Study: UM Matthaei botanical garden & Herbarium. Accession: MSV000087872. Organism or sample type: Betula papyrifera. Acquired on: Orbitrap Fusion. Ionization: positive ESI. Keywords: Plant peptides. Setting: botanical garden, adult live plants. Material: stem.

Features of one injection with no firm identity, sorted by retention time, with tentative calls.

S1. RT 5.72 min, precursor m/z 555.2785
**strong [>25%]** 333.0793 [C11H18NaO10+],335.0944 [C11H20NaO10+],555.2772 [precursor]
**weak [<25%]** 82.9140,104.0467,191.0962,201.8340,333.0391,334.7524,334.7916
Identity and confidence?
Tentative composition C26H44NaO11+. This scan alone may not settle the call.

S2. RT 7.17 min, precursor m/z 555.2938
**strong [>25%]** 155.0105 [C3H8O5P+],313.2738 [C19H37O3+]
**weak [<25%]** 57.0707 [C4H9+],71.0863 [C5H11+],85.1017 [C6H13+],95.0860 [C7H11+],98.9847 [H4O4P+],239.2368 [C16H31O+],317.0626 [C9H18O10P+],393.2405 [C19H38O6P+ (loss of C6H10O5)]
What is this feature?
Probably LPI 16:0, C25H49O12P, as [M+H-H2O]+.

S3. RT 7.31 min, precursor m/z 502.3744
**strong [>25%]** 71.0861 [C5H11+],89.0603,121.0649 [C8H9O+],133.0859,165.0912 [C10H13O2+],177.1118,291.2318,359.2065 [C18H31O7+ (loss of C9H21N)],485.3478 [C27H49O7+ (loss of NH3)]
**weak [<25%]** 247.2052 [C17H27O+]
Annotation?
Tentatively CCCCCCCCCc1ccc(OCCOCCOCCOCCOCCOCCO)cc1 or a related isomer (C27H48O7, [M+NH4]+). Class: Benzene and substituted derivatives.
Chance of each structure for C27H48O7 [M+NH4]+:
CCCCCCC(C)(C)c1ccc(OCCOCCOCCOCCOCCOCCO)cc1: 21%
CCCCCCCCCc1ccc(OCCOCCOCCOCCOCCOCCO)cc1: 14%
something else: 65%

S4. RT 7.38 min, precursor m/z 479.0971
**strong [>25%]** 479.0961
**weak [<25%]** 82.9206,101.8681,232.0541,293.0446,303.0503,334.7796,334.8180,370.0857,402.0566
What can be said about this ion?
Ranked ion formulas (unconfirmed): C25H19O10+, score 0.61. If right, neutral C25H18O10, [M+H]+. If C25H19O10+: peaks explained: 303.0503 C15H11O7+, 293.0446 C17H9O5+. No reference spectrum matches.

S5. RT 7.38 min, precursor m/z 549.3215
**strong [>25%]** 135.0806 [C9H11O+],325.1800 [C21H25O3+]
**weak [<25%]** 161.0964 [C11H13O+],173.0963 [C12H13O+],177.0887,207.0992,209.1168 [C12H17O3+],265.1796 [C16H25O3+],334.8002,549.3279 [precursor]
What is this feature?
Tentative composition C34H45O6+.

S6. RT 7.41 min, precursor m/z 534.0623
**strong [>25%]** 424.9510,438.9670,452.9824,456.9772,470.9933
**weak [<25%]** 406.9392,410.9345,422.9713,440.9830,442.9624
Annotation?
Likely inorganic or metal-containing ion.

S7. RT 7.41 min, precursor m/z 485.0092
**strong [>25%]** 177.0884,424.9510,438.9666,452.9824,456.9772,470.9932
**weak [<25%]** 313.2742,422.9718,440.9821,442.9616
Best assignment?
Likely inorganic or metal-containing ion.

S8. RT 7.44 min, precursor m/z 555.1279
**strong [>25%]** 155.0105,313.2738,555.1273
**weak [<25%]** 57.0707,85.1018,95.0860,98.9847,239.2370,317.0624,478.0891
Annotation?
Low-mass fragments fit 95.0860 C7H11+, 85.1018 C6H13+, 57.0707 C4H9+. Formula: undetermined. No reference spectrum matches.

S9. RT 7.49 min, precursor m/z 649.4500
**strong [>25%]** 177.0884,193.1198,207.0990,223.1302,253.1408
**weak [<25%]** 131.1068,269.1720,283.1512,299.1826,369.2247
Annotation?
Ranked ion formulas (unconfirmed): C32H66NaO11+, score 0.16. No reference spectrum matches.

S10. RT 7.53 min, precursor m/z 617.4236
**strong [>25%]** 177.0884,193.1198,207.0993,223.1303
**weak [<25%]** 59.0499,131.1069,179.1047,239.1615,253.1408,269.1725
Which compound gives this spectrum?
Low-mass fragments fit 131.1069 C7H15O2+, 59.0499 C3H7O+. Formula: undetermined. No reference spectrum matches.

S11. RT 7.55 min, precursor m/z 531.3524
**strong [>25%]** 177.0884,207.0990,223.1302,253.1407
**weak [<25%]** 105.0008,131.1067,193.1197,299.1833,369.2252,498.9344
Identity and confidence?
Tentative composition C28H51O9+. This ion alone may not settle the call. Some main peaks are unassigned, so the spectrum may be mixed.

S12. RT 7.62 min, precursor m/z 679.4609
**strong [>25%]** 177.0884,193.1197,207.0991,223.1303,253.1409
**weak [<25%]** 269.1723 [C13H26NaO4+],283.1513,299.1829 [C14H28NaO5+],339.2141,369.2252
Which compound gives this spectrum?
[M+Na]+ of C33H68O12, probably PPG (11), CC(O)COC(C)COC(C)COC(C)COC(C)COC(C)COC(C)COC(C)COC(C)COC(C)COC(C)CO. This ion alone may not settle the call.

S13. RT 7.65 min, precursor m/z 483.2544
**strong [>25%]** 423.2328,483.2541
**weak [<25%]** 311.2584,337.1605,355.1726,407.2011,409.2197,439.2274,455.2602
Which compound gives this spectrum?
Losses from the precursor: C2H4O2 to 423.2328. Ranked ion formulas (unconfirmed): C20H39N2O11+, score 0.45. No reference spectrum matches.

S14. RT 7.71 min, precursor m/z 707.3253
**strong [>25%]** 527.2614 [C28H40NaO8+ (loss of C6H12O6)],587.2825 [C30H44NaO10+ (loss of C4H8O4)],647.3031 [C32H48NaO12+ (loss of C2H4O2)],707.3237 [precursor]
**weak [<25%]** 69.0454,363.2285 [C23H32NaO2+],407.2183 [C24H32NaO4+],423.2516,467.2421 [C26H36NaO6+],483.2725
Annotation?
Tentative composition C34H52NaO14+.

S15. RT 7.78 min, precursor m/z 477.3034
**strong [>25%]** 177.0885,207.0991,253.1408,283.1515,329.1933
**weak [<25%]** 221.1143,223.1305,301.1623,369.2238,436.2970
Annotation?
Formula: undetermined. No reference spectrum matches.

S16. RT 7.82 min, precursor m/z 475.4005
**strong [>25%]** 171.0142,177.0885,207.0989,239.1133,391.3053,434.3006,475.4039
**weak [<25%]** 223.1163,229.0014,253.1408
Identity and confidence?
Formula: undetermined. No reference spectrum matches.

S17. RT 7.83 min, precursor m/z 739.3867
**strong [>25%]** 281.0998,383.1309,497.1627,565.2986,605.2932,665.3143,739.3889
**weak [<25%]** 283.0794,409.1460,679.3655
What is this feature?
Losses from the precursor: C2H4O2 to 679.3655. Ranked ion formulas (unconfirmed): C42H59O9S+, score 0.20. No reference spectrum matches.

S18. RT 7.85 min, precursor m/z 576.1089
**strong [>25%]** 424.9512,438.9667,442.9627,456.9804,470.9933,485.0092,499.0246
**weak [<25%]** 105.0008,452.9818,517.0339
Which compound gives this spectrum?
Losses from the precursor: C3H9N to 517.0339. Formula: undetermined. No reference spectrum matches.

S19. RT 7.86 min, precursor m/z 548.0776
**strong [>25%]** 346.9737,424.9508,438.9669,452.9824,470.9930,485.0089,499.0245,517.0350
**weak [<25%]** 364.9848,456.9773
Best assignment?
Losses from the precursor: CH5N to 517.0350. Formula: undetermined. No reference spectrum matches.

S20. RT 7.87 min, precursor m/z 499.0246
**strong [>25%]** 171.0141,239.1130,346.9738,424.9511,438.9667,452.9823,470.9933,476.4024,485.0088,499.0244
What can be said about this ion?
Losses from the precursor: C2H4 to 470.9933, C2H6O to 452.9823. Ranked ion formulas (unconfirmed): C12H21O17P2+, score 0.16. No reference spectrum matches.

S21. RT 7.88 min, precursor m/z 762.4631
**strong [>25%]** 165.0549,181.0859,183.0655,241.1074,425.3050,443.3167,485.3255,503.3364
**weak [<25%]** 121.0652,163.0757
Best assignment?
Low-mass fragments fit 121.0652 C8H9O+. Formula: undetermined. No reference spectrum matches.

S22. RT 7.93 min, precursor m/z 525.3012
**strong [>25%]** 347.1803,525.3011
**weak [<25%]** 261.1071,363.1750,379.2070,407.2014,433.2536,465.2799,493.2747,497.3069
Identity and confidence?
Losses from the precursor: CH4O to 493.2747, C2H4O2 to 465.2799. Ranked ion formulas (unconfirmed): C35H41O4+, score 0.50. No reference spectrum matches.

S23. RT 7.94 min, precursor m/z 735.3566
**strong [>25%]** 177.0885 [C9H14NaO2+],193.1198 [C10H18NaO2+],223.1303 [C11H20NaO3+],253.1409 [C12H22NaO4+]
**weak [<25%]** 207.0992 [C10H16NaO3+],269.1722 [C13H26NaO4+],555.2924 [C30H44NaO8+ (loss of C6H12O6)],615.3141,675.3356 [C34H52NaO12+ (loss of C2H4O2)],735.3517 [precursor]
What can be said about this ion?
Likely formula C36H56O14 ([M+Na]+, ion C36H56NaO14+).

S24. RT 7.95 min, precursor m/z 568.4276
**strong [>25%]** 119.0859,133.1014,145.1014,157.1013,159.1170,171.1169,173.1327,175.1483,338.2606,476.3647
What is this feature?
Low-mass fragments fit 173.1327 C13H17+, 171.1169 C13H15+, 159.1170 C12H15+, 157.1013 C12H13+, 145.1014 C11H13+, 133.1014 C10H13+, 119.0859 C9H11+. Ranked ion formulas (unconfirmed): C36H59NO2P+, score 0.14. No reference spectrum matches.

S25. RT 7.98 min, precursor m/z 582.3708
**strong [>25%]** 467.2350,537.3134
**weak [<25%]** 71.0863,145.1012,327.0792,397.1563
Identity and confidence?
Losses from the precursor: C2H7N to 537.3134. Ranked ion formulas (unconfirmed): C35H53NO4P+, score 0.21. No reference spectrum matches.

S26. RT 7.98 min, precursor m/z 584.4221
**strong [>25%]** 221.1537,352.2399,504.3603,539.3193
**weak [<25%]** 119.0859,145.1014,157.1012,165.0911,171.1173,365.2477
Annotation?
Low-mass fragments fit 171.1173 C13H15+, 157.1012 C12H13+, 145.1014 C11H13+, 119.0859 C9H11+. Formula: undetermined. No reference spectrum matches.

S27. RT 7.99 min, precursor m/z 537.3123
**strong [>25%]** 397.1567 [C23H26O4P+ (loss of C10H20)],467.2351 [C28H36O4P+ (loss of C5H10)],537.3133 [precursor]
**weak [<25%]** 71.0863 [C5H11+],89.0603,133.0863,140.1435,327.0784 [C18H16O4P+],463.2687,519.3323
Best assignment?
Likely formula C33H45O4P ([M+H]+, ion C33H46O4P+). Class: Organic phosphoric acids and derivatives.
Chance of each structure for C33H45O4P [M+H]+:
tris[4-(2-methylbutan-2-yl)phenyl] phosphate, CCC(C)(C)c1ccc(OP(=O)(Oc2ccc(C(C)(C)CC)cc2)Oc2ccc(C(C)(C)CC)cc2)cc1: 49%
tris[2-(2-methylbutan-2-yl)phenyl] phosphate, CCC(C)(C)c1ccccc1OP(=O)(Oc1ccccc1C(C)(C)CC)Oc1ccccc1C(C)(C)CC: 5%
something else: 46%

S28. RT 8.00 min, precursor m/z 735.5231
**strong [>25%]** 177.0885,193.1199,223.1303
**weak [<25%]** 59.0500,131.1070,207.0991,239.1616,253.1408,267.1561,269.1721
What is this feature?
Low-mass fragments fit 131.1070 C7H15O2+, 59.0500 C3H7O+. Ranked ion formulas (unconfirmed): C37H76NaO12+, score 0.21. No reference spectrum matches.

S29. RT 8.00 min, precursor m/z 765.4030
**strong [>25%]** 281.0997 [C12H18NaO6+],323.1104 [C14H20NaO7+],383.1315 [C16H24NaO9+],411.1263 [C17H24NaO10+],537.2673,577.2995,677.3148 [C33H50NaO13+ (loss of C5H12O)],765.4000 [precursor]
**weak [<25%]** 523.2526,705.3838 [C36H58NaO12+ (loss of C2H4O2)]
Annotation?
Tentative composition C38H62NaO14+. This ion alone may not settle the call.

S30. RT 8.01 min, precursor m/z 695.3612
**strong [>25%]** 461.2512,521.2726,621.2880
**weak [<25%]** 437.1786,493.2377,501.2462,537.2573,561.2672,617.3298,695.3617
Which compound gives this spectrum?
Ranked ion formulas (unconfirmed): C34H56NaO13+, score 0.27. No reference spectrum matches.

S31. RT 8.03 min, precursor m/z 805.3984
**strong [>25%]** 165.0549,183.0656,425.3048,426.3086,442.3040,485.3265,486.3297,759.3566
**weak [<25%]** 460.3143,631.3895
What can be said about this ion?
Losses from the precursor: C2H6O to 759.3566. Formula: undetermined. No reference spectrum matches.

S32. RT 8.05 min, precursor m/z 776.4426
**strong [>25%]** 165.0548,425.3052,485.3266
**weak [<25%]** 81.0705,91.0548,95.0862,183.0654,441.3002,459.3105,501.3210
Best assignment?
Low-mass fragments fit 95.0862 C7H11+, 91.0548 C7H7+, 81.0705 C6H9+. Formula: undetermined. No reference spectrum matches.

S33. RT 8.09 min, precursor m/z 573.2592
**strong [>25%]** 573.2593 [precursor]
**weak [<25%]** 177.0289 [C4H11NaO4P+],233.0915 [C8H19NaO4P+],363.1573,381.1668,443.1223 [C21H25NaO7P+ (loss of C8H18O)],453.3353,461.1339 [C21H27NaO8P+ (loss of C8H16)],513.3567,517.1967 [C25H35NaO8P+ (loss of C4H8)]
Which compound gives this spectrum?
Likely formula C29H43O8P ([M+Na]+, ion C29H43NaO8P+). This ion alone may not settle the call.

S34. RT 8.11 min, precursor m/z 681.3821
**strong [>25%]** 195.0630 [C8H12NaO4+],297.0946 [C12H18NaO7+],325.0894 [C13H18NaO8+],507.2932,607.3090 [C30H48NaO11+ (loss of C4H10O)],681.3815 [precursor]
**weak [<25%]** 237.0734 [C10H14NaO5+],423.1988 [C20H32NaO8+],479.2605 [C24H40NaO8+],547.2878 [C28H44NaO9+ (loss of C6H14O3)]
What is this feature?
Likely formula C34H58O12 ([M+Na]+, ion C34H58NaO12+).
